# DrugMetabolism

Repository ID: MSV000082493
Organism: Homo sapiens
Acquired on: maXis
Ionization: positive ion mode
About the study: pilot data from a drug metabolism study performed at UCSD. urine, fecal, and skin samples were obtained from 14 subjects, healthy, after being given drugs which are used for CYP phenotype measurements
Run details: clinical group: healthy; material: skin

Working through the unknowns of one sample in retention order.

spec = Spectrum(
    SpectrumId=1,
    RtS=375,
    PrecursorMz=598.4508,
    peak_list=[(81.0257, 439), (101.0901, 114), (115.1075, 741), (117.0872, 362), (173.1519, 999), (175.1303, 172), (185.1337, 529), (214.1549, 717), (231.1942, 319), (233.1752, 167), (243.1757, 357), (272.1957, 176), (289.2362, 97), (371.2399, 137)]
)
Likely formula C30H60O10 ([M+NH4]+, ion C30H64NO10+). A better scan would help confirm this. (p = 0.71)

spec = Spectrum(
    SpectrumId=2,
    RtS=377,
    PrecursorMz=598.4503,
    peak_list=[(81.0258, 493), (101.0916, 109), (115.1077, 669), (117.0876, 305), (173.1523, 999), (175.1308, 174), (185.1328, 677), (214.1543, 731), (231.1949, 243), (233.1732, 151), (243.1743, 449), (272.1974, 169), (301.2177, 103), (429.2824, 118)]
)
Fragment formulas: 243.1743 C17H23O+, 185.1328 C14H17+, 173.1523 C10H21O2+. Likely formula C30H60O10 ([M+NH4]+, ion C30H64NO10+). (p = 0.76)

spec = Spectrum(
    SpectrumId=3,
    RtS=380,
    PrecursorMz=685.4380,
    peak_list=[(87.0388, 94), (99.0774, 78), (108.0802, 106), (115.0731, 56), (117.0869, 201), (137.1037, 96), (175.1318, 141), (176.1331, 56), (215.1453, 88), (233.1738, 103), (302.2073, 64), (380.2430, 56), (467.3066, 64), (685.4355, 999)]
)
Ion formula C42H63NaO4P+; adduct and structure open. Another ion of the same compound would help confirm this.

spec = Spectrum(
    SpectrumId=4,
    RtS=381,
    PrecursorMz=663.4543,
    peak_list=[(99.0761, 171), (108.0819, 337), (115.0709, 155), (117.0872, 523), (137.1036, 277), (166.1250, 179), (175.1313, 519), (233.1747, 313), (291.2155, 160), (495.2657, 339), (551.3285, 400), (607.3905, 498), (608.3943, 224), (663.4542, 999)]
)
Losses from the precursor: C4H8 to 607.3905. Ion formula C42H64O4P+; adduct and structure open. A better scan would help confirm this.

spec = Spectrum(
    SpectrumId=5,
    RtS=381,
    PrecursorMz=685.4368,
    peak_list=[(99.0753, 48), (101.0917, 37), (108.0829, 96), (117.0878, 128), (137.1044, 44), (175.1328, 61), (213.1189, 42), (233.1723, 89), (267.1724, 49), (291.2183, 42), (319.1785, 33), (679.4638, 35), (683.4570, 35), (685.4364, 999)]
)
Ion formula C42H63NaO4P+; adduct and structure open. Another ion of the same compound would help confirm this.

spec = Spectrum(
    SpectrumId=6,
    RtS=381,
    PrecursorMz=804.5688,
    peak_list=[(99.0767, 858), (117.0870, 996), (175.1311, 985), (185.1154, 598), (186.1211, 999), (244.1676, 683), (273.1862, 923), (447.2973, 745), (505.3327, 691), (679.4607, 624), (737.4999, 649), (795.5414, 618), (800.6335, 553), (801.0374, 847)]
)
Tentative composition C45H79N3O7P+. Another ion of the same compound would help confirm this. (p = 0.55)

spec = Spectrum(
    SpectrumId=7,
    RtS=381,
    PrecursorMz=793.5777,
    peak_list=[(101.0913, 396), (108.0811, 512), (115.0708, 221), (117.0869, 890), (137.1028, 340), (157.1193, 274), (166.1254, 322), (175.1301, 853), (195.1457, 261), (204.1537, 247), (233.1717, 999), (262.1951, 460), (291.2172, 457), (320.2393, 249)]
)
Low-mass fragments fit 108.0811 C7H10N+. Formula: undetermined. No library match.

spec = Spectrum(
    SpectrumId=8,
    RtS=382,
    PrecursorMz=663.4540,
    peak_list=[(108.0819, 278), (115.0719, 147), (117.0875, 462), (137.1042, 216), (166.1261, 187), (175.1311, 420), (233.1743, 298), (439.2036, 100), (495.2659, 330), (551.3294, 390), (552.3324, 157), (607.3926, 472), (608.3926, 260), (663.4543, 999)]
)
Losses from the precursor: C4H8 to 607.3926. Ion formula C42H64O4P+; adduct and structure open. A better scan would help confirm this.

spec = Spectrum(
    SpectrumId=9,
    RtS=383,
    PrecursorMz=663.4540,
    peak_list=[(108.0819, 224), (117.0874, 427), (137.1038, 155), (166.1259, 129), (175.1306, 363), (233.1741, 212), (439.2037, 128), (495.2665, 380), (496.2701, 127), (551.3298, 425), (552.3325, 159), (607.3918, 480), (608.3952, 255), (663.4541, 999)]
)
Losses from the precursor: C4H8 to 607.3918. [M+H]+ of C42H63O4P; best candidate, uncertain: Tris(2,4-di-tert-butylphenyl)phosphate, CC(C)(C)c1ccc(OP(=O)(Oc2ccc(C(C)(C)C)cc2C(C)(C)C)Oc2ccc(C(C)(C)C)cc2C(C)(C)C)c(C(C)(C)C)c1.

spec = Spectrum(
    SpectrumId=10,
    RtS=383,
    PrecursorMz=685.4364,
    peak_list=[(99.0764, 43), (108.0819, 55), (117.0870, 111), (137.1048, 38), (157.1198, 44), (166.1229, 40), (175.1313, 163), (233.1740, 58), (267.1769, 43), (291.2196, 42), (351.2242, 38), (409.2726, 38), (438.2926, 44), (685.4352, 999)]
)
Ion formula C42H63NaO4P+; adduct and structure open. Another ion of the same compound would help confirm this.

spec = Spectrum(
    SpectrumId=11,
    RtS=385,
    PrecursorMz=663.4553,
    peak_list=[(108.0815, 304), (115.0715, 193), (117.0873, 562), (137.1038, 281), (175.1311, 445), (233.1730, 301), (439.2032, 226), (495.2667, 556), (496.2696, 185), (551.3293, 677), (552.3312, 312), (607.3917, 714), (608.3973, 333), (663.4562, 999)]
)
Losses from the precursor: C4H8 to 607.3917. Assigned ions: 607.3917 C38H56O4P+, 551.3293 C34H48O4P+. [M+H]+ of C42H63O4P; best candidate, uncertain: Tris(2,4-di-tert-butylphenyl)phosphate, CC(C)(C)c1ccc(OP(=O)(Oc2ccc(C(C)(C)C)cc2C(C)(C)C)Oc2ccc(C(C)(C)C)cc2C(C)(C)C)c(C(C)(C)C)c1. Class: Organic phosphoric acids and derivatives. (p = 0.52).
Chance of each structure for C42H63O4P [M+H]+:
  Tris(2,4-di-tert-butylphenyl)phosphate, CC(C)(C)c1ccc(OP(=O)(Oc2ccc(C(C)(C)C)cc2C(C)(C)C)Oc2ccc(C(C)(C)C)cc2C(C)(C)C)c(C(C)(C)C)c1 (0.52)
  tris(2,6-ditert-butylphenyl) phosphate, CC(C)(C)c1cccc(C(C)(C)C)c1OP(=O)(Oc1c(C(C)(C)C)cccc1C(C)(C)C)Oc1c(C(C)(C)C)cccc1C(C)(C)C (0.06)
  none of these (0.42)

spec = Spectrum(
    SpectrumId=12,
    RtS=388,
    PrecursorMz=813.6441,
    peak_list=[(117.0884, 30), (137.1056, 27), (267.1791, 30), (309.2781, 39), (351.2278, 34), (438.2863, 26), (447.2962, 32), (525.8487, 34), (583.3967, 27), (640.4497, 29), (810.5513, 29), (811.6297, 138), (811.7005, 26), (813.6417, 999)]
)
Formula: undetermined. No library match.

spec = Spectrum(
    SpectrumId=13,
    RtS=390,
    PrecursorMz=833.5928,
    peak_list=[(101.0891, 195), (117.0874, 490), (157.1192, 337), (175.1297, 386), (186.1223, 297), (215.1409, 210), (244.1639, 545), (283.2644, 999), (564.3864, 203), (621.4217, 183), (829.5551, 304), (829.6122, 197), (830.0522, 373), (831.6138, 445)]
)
Tentative composition C48H83NO8P+. The selected precursor is its M+1 isotope peak.

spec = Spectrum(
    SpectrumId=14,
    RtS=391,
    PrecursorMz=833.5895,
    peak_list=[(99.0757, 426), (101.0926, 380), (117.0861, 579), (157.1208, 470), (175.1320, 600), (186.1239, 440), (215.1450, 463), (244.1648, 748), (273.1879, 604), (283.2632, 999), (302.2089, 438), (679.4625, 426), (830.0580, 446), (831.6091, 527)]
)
A weak lead: PC 40:7, C48H82NO8P, [M+H]+. The selected precursor is its M+1 isotope peak. (p = 0.57)

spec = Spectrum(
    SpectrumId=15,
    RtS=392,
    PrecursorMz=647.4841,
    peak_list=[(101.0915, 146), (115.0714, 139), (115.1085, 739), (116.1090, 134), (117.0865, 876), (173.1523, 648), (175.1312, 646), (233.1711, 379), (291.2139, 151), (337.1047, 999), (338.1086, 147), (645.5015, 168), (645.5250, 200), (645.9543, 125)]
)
Formula: undetermined. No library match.

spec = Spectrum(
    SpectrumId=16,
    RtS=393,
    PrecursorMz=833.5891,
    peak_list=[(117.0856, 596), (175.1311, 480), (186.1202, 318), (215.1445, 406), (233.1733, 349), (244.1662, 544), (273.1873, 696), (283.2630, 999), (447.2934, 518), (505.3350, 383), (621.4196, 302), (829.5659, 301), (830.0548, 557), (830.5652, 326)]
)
Tentative composition C48H83NO8P+. The selected precursor is its M+1 isotope peak.

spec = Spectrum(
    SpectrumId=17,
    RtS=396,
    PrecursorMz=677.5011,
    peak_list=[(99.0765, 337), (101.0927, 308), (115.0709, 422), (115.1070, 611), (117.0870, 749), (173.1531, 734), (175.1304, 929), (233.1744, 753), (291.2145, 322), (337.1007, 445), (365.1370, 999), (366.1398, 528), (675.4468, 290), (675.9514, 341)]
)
Tentative composition C37H70N2NaO7+. A better scan would help confirm this.

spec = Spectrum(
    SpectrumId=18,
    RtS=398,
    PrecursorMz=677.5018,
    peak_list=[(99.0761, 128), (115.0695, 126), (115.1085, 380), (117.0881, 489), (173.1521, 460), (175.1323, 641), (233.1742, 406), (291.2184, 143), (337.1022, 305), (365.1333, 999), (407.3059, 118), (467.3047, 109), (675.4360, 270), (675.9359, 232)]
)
Tentative composition C37H70N2NaO7+. A better scan would help confirm this.

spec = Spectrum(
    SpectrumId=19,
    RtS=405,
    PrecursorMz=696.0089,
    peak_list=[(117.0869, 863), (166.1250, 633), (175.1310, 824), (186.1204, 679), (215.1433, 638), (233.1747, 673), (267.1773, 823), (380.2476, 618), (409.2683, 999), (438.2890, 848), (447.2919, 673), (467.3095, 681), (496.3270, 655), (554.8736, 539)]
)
Formula: undetermined. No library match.

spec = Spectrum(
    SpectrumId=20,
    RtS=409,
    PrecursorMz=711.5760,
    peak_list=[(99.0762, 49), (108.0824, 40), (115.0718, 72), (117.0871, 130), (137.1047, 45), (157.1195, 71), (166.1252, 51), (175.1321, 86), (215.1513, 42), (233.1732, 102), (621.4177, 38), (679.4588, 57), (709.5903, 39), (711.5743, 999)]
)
Tentative composition C42H79O8+. Another ion of the same compound would help confirm this.

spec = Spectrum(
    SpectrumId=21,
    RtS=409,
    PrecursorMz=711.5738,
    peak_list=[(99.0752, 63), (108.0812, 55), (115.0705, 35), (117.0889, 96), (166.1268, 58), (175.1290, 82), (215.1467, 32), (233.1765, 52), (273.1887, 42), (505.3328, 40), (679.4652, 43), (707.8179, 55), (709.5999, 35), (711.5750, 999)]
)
Tentative composition C42H79O8+. Another ion of the same compound would help confirm this.

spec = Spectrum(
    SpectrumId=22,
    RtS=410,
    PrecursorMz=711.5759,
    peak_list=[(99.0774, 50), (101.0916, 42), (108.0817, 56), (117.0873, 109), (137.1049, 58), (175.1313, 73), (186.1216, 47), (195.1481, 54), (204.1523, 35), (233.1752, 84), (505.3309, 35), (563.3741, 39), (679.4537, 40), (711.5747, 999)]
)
Tentative composition C42H79O8+. Another ion of the same compound would help confirm this.

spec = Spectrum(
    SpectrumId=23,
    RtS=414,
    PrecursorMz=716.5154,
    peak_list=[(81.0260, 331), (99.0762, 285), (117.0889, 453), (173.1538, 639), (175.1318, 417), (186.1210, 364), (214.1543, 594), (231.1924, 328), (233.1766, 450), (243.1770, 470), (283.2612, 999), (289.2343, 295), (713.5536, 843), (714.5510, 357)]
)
Tentative composition C35H74NO13+. The call may need more than this one scan. (p = 0.67)

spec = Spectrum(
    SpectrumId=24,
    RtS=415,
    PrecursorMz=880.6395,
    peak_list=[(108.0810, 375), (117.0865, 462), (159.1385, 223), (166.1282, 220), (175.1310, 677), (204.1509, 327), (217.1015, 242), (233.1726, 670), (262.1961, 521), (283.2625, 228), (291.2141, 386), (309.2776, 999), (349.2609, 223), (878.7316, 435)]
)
Low-mass fragments fit 159.1385 C9H19O2+, 108.0810 C7H10N+. Formula: undetermined. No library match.

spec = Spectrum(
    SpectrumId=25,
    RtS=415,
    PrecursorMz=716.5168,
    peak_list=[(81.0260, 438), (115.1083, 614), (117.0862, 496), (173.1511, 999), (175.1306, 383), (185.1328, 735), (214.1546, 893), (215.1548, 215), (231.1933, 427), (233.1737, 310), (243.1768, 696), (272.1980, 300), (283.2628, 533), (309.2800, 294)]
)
Tentative composition C35H74NO13+. The call may need more than this one scan. (p = 0.57)

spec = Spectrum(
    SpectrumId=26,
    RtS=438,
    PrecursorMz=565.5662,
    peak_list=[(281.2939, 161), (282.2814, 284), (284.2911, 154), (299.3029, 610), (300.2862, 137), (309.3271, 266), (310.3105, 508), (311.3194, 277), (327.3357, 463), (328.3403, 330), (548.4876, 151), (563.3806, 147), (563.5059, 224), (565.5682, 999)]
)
Tentative composition C36H73N2O2+. (p = 0.58).
Chance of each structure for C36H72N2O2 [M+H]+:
  N-[2-(hexadecanoylamino)ethyl]octadecanamide, CCCCCCCCCCCCCCCCCC(=O)NCCNC(=O)CCCCCCCCCCCCCCC (0.38)
  N-[4-(hexadecanoylamino)butyl]hexadecanamide, CCCCCCCCCCCCCCCC(=O)NCCCCNC(=O)CCCCCCCCCCCCCCC (0.06)
  none of these (0.56)

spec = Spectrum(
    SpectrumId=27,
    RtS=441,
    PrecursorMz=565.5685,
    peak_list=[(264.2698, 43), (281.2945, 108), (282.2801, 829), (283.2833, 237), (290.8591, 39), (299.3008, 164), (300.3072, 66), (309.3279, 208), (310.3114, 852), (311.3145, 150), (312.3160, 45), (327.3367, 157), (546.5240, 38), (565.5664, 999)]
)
Assigned ions: 310.3114 C20H40NO+, 282.2801 C18H36NO+. [M+H]+ of C36H72N2O2; probably N-[2-(hexadecanoylamino)ethyl]octadecanamide, CCCCCCCCCCCCCCCCCC(=O)NCCNC(=O)CCCCCCCCCCCCCCC or a near isomer. (p = 0.71).
Chance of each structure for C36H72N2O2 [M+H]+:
  N-[2-(hexadecanoylamino)ethyl]octadecanamide, CCCCCCCCCCCCCCCCCC(=O)NCCNC(=O)CCCCCCCCCCCCCCC (0.71)
  none of these (0.29)

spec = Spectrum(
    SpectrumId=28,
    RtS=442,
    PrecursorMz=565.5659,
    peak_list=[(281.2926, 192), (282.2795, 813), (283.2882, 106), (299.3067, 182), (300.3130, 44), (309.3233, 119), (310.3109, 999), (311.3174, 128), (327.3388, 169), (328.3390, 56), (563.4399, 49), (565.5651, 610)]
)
[M+H]+ of C36H72N2O2; probably N-[2-(hexadecanoylamino)ethyl]octadecanamide, CCCCCCCCCCCCCCCCCC(=O)NCCNC(=O)CCCCCCCCCCCCCCC or a near isomer. (p = 0.71).
Chance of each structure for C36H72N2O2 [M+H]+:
  N-[2-(hexadecanoylamino)ethyl]octadecanamide, CCCCCCCCCCCCCCCCCC(=O)NCCNC(=O)CCCCCCCCCCCCCCC (0.71)
  none of these (0.29)

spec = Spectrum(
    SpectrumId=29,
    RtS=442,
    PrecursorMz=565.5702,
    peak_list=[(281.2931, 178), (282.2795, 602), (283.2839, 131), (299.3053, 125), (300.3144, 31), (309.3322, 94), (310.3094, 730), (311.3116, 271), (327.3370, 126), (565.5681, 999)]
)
Fragment formulas: 327.3370 C20H43N2O+, 310.3094 C20H40NO+, 282.2795 C18H36NO+, 281.2931 C18H37N2+. [M+H]+ of C36H72N2O2; probably N-[2-(hexadecanoylamino)ethyl]octadecanamide, CCCCCCCCCCCCCCCCCC(=O)NCCNC(=O)CCCCCCCCCCCCCCC or a near isomer. (p = 0.71).
Chance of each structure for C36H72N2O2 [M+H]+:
  N-[2-(hexadecanoylamino)ethyl]octadecanamide, CCCCCCCCCCCCCCCCCC(=O)NCCNC(=O)CCCCCCCCCCCCCCC (0.71)
  none of these (0.29)
